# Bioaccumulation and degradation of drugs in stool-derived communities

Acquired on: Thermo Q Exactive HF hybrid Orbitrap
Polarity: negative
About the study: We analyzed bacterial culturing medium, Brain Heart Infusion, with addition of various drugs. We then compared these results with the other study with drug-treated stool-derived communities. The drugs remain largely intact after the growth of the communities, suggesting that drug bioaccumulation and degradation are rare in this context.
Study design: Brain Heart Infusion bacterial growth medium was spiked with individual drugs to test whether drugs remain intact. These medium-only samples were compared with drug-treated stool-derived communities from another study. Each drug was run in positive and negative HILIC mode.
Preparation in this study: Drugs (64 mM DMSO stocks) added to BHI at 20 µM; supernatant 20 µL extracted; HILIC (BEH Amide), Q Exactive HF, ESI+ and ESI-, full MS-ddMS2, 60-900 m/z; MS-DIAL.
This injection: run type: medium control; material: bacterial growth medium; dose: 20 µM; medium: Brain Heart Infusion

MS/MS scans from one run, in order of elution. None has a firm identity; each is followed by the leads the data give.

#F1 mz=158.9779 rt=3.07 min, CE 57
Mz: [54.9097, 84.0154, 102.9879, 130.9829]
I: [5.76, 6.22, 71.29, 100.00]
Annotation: Reads as magnesium adduct ion (MgC3H3O6-). A better scan would help confirm this. Estimated probability 0.84.

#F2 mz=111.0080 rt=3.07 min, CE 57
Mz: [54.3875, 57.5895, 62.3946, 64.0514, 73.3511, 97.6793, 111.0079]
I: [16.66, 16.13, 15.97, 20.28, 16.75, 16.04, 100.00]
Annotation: Ion formula C5H3O3-; adduct and structure open. A better scan would help confirm this.

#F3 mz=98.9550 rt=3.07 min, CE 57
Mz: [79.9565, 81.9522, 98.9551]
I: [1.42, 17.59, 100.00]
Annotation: Likely inorganic or metal-containing ion. A better scan would help confirm this. Estimated probability 0.78.
